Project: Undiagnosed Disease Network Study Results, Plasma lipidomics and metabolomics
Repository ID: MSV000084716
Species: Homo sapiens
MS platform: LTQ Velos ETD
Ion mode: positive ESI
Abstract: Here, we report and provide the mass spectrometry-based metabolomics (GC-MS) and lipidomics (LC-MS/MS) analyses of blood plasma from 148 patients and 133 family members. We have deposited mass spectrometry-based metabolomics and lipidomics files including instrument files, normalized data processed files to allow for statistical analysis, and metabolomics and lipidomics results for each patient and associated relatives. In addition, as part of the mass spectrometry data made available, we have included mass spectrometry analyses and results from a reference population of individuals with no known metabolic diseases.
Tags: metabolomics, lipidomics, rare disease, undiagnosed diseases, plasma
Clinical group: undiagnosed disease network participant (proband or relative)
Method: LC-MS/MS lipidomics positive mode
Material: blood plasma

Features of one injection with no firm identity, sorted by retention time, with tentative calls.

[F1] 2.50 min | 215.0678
97.0047 / 100 CH6O3P+ | 119.0702 / 36 C5H11O3+ | 101.0596 / 21 C5H9O2+ | 215.0684 / 15 C6H16O6P+ precursor | 137.0811 / 8 | 165.0311 / 5 C5H10O4P+
-> Ion formula probably C6H16O6P+. Likely class: Organic phosphonic acids and derivatives.

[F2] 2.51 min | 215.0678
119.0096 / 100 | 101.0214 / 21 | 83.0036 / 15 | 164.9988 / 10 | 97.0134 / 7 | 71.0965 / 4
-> Ranked ion formulas (unconfirmed): C11H10F3O+ (48% of fragment height). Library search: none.

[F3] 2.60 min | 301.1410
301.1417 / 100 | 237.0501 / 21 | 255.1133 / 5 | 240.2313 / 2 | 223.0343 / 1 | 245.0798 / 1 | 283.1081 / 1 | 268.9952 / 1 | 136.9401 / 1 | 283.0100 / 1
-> Composition C16H22NaO4+; not identified further. This ion alone may not settle the call.

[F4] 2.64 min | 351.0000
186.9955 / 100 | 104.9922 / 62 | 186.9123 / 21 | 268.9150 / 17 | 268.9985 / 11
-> Likely salt cluster ion: C8H12O8Na5+.

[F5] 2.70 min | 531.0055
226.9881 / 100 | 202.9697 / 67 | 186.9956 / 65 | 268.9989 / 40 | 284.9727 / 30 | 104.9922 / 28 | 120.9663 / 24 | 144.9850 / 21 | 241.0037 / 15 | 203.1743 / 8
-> Likely inorganic or metal-containing ion. A better scan would help confirm this.

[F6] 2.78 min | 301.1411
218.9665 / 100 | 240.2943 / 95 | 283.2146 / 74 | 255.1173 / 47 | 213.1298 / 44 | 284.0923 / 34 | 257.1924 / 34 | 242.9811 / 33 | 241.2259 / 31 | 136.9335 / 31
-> Ion formula probably C16H22NaO4+. A better scan would help confirm this. Some main peaks are unassigned, so the spectrum may be mixed.

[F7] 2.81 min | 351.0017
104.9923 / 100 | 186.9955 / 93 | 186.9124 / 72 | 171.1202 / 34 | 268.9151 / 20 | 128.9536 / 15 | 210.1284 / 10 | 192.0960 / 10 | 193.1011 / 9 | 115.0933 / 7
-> Likely salt cluster ion: C8H12O8Na5+. A better scan would help confirm this.

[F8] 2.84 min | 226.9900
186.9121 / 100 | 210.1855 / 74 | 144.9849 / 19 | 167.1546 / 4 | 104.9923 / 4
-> Likely inorganic or metal-containing ion. A better scan would help confirm this.

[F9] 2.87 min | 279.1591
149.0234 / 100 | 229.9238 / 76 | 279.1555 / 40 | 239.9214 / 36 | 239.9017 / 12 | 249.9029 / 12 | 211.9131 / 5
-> Tentatively Dibutyl phthalate, CCCCOC(=O)c1ccccc1C(=O)OCCCC or a related isomer (C16H22O4, [M+H]+).

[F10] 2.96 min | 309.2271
117.0910 / 100 C6H13O2+ | 129.0732 / 27 | 140.9911 / 20 | 175.1333 / 18 C9H19O3+ | 171.1201 / 15 | 239.9086 / 12 | 123.0808 / 8 C8H11O+ | 130.0781 / 8 | 122.9802 / 8 | 172.1228 / 8
-> C15H33O6+; most likely C15H32O6 as [M+H]+. No structure assigned.
Candidates for C15H32O6 [M+H]+, with the chance of each: PPG (5), CC(O)COC(C)COC(C)COC(C)COC(C)CO: 0.08 | OCCCOCCCOCCCOCCCOCCCO: 0.07 | something else: 0.85

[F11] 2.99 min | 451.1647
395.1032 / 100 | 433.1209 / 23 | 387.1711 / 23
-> Neutral losses: C4H8 to 395.1032. Ranked ion formulas (unconfirmed): C28H23N2O4+ (66% of fragment height). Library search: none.

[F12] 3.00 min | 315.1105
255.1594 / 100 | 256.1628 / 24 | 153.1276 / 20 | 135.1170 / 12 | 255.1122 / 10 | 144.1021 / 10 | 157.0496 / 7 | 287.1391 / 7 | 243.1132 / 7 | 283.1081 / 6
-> Fragments with one fitting formula: 157.0496 C7H9O4+, 153.1276 C10H17O+, 144.1021 C7H14NO2+, 135.1170 C10H15+. Formula: undetermined. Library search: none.

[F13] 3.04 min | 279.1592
149.0234 / 100 C8H5O3+ | 229.9238 / 63 | 239.9216 / 25 | 249.9038 / 10 | 239.9019 / 9 | 211.9124 / 6
-> Tentatively Dibutyl phthalate, CCCCOC(=O)c1ccccc1C(=O)OCCCC or a related isomer (C16H22O4, [M+H]+).
Candidates for C16H22O4 [M+H]+, with the chance of each: Dibutyl phthalate, CCCCOC(=O)c1ccccc1C(=O)OCCCC: 0.62 | something else: 0.38

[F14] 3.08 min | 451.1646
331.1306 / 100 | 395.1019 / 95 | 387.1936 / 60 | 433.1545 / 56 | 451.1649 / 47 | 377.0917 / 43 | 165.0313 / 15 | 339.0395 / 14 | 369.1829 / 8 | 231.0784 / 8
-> Neutral losses: H2O to 433.1545, C4H8 to 395.1019. Ranked ion formulas (unconfirmed): C19H33O8P2+ (100% of fragment height). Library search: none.

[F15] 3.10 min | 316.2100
316.2124 / 100 C16H30NO5+ precursor | 216.1232 / 19 C10H18NO4+ | 176.0918 / 6 C7H14NO4+ | 256.1627 / 5 | 257.1762 / 5 | 102.0912 / 4 C5H12NO+ | 123.1166 / 1 C9H15+ | 255.1591 / 1 C14H23O4+ | 260.1490 / 1 C12H22NO5+ | 155.1434 / 1 C10H19O+
-> C16H30NO5+; most likely C16H29NO5 as [M+H]+. No structure assigned.
Candidates for C16H29NO5 [M+H]+, with the chance of each: COC(=O)CCC(=O)OCCN1C(C)(C)CC(O)CC1(C)C: 0.37 | C=C(CC(=O)OC)OOCCN1C(C)(C)CC(O)CC1(C)C: 0.17 | something else: 0.46

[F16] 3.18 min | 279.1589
149.0235 / 100 C8H5O3+ | 229.9240 / 51 | 239.9221 / 22 | 279.1555 / 11 | 239.9024 / 9 | 249.9040 / 7 | 260.8610 / 5
-> Tentatively Dibutyl phthalate, CCCCOC(=O)c1ccccc1C(=O)OCCCC or a related isomer (C16H22O4, [M+H]+).
Candidates for C16H22O4 [M+H]+, with the chance of each: Dibutyl phthalate, CCCCOC(=O)c1ccccc1C(=O)OCCCC: 0.61 | something else: 0.39

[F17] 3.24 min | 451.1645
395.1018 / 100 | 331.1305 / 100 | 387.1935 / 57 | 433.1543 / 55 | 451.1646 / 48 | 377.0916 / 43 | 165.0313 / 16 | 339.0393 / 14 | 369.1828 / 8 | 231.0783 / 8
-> Neutral losses: H2O to 433.1543, C4H8 to 395.1018. Ranked ion formulas (unconfirmed): C19H33O8P2+ (100% of fragment height). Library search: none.

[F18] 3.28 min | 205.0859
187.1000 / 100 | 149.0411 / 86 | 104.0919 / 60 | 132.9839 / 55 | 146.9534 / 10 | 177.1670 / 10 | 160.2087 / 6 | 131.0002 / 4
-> Ion formula probably C12H13O3+. A better scan would help confirm this. Some main peaks are unassigned, so the spectrum may be mixed.

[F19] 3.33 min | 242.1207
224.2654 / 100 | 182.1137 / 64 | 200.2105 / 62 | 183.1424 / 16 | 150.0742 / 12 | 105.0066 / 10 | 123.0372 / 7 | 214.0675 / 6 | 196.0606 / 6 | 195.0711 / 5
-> Ion formula probably C12H20NO2S+. A better scan would help confirm this. Some main peaks are unassigned, so the spectrum may be mixed.

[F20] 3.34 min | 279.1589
149.0234 / 100 C8H5O3+ | 229.9238 / 43 | 239.9212 / 19 | 279.1556 / 9 | 260.8616 / 6 | 239.9018 / 5 | 249.9033 / 5
-> Tentatively Dibutyl phthalate, CCCCOC(=O)c1ccccc1C(=O)OCCCC or a related isomer (C16H22O4, [M+H]+).
Candidates for C16H22O4 [M+H]+, with the chance of each: Dibutyl phthalate, CCCCOC(=O)c1ccccc1C(=O)OCCCC: 0.61 | something else: 0.39

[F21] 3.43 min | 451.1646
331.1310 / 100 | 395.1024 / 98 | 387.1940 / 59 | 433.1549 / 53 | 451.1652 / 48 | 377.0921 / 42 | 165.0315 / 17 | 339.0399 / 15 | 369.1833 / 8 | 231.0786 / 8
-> Neutral losses: H2O to 433.1549, C4H8 to 395.1024. Formula: undetermined. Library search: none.

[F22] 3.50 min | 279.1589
149.0233 / 100 C8H5O3+ | 229.9237 / 37 | 239.9212 / 16 | 279.1581 / 6 C16H23O4+ precursor | 249.9039 / 5 | 239.9022 / 5 | 260.8622 / 5
-> Tentatively Dibutyl phthalate, CCCCOC(=O)c1ccccc1C(=O)OCCCC or a related isomer (C16H22O4, [M+H]+).
Candidates for C16H22O4 [M+H]+, with the chance of each: Dibutyl phthalate, CCCCOC(=O)c1ccccc1C(=O)OCCCC: 0.61 | something else: 0.39

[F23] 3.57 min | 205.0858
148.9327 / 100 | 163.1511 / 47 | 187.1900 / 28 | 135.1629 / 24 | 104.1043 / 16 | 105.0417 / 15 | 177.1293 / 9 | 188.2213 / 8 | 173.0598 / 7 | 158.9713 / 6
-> Composition C12H13O3+; not identified further. A better scan would help confirm this. Some main peaks are unassigned, so the spectrum may be mixed.

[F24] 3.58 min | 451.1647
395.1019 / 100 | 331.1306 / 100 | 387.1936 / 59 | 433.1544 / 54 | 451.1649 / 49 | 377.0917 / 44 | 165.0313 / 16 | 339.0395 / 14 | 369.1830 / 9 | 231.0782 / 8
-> Neutral losses: H2O to 433.1544, C4H8 to 395.1019. Ranked ion formulas (unconfirmed): C19H33O8P2+ (100% of fragment height). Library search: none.

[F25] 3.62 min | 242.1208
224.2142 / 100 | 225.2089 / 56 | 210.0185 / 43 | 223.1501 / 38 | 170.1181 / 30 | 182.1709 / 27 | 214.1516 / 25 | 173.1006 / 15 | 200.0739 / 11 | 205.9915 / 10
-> Ion formula probably C12H20NO2S+. A better scan would help confirm this. Some main peaks are unassigned, so the spectrum may be mixed.

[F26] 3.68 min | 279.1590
149.0234 / 100 C8H5O3+ | 229.9238 / 37 | 239.9213 / 18 | 279.1570 / 5 C16H23O4+ precursor | 260.8611 / 5 | 249.9034 / 4 | 211.9133 / 4
-> Tentatively Dibutyl phthalate, CCCCOC(=O)c1ccccc1C(=O)OCCCC or a related isomer (C16H22O4, [M+H]+).
Candidates for C16H22O4 [M+H]+, with the chance of each: Dibutyl phthalate, CCCCOC(=O)c1ccccc1C(=O)OCCCC: 0.61 | something else: 0.39

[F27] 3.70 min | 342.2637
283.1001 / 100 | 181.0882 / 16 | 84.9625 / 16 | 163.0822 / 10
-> Ion formula probably C19H36NO4+. A better scan would help confirm this. Some main peaks are unassigned, so the spectrum may be mixed.

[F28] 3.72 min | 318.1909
113.0597 / 100 C6H9O2+ | 150.9755 / 30 | 267.9882 / 29 | 160.9708 / 10 | 277.9826 / 8 | 99.0434 / 7 C5H7O2+ | 274.0905 / 6 | 132.9646 / 6 | 302.7864 / 5 | 287.9946 / 5
-> C15H28NO6+; most likely C15H24O6 as [M+NH4]+. No structure assigned. A better scan would help confirm this.

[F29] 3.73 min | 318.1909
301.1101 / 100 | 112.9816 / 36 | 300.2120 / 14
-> Ion formula probably C15H28NO6+. A better scan would help confirm this. Some main peaks are unassigned, so the spectrum may be mixed.

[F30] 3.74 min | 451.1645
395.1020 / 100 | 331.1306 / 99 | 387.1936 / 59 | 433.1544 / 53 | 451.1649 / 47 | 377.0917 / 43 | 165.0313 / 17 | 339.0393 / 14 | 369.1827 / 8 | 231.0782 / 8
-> Neutral losses: H2O to 433.1544, C4H8 to 395.1020. Ranked ion formulas (unconfirmed): C19H33O8P2+ (100% of fragment height). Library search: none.

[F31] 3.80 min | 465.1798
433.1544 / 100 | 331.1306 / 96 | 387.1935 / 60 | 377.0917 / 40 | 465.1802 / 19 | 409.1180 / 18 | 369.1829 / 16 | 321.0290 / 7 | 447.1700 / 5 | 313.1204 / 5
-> Neutral losses: CH4O to 433.1544, C4H8 to 409.1180. Ranked ion formulas (unconfirmed): C20H35O8P2+ (100% of fragment height). The first would be C20H34O8P2 as [M+H]+. Assuming C20H35O8P2+: fragments: 447.1700 C20H33O7P2+, 433.1544 C19H31O7P2+, 409.1180 C16H27O8P2+, 377.0917 C15H23O7P2+, 369.1829 C19H30O5P+, 321.0290 C11H15O7P2+, 313.1204 C15H22O5P+. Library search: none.

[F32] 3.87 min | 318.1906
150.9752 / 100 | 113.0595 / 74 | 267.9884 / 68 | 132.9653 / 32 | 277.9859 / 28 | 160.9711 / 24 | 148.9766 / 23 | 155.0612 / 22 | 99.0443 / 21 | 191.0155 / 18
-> Composition C15H28NO6+; not identified further. A better scan would help confirm this.

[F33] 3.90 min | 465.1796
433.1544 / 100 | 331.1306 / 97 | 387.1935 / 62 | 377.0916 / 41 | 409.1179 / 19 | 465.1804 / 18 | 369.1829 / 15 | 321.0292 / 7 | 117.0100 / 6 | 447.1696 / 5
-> Neutral losses: CH4O to 433.1544, C4H8 to 409.1179. Ranked ion formulas (unconfirmed): C20H35O8P2+ (100% of fragment height). The first would be C20H34O8P2 as [M+H]+. Assuming C20H35O8P2+: main product ions: 447.1696 C20H33O7P2+, 433.1544 C19H31O7P2+, 409.1179 C16H27O8P2+, 377.0916 C15H23O7P2+, 369.1829 C19H30O5P+, 321.0292 C11H15O7P2+. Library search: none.

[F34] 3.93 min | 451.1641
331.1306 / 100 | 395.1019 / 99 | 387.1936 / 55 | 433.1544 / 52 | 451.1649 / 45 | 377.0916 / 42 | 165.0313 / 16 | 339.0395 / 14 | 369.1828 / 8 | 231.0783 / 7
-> Neutral losses: H2O to 433.1544, C4H8 to 395.1019. Ranked ion formulas (unconfirmed): C19H33O8P2+ (100% of fragment height); C24H29NaO5P+ (100% of fragment height). The first would be C19H32O8P2 as [M+H]+. Assuming C19H33O8P2+: main product ions: 433.1544 C19H31O7P2+, 395.1019 C15H25O8P2+, 377.0916 C15H23O7P2+, 369.1828 C19H30O5P+, 339.0395 C11H17O8P2+, 231.0783 C10H16O4P+, 165.0313 C5H10O4P+. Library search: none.
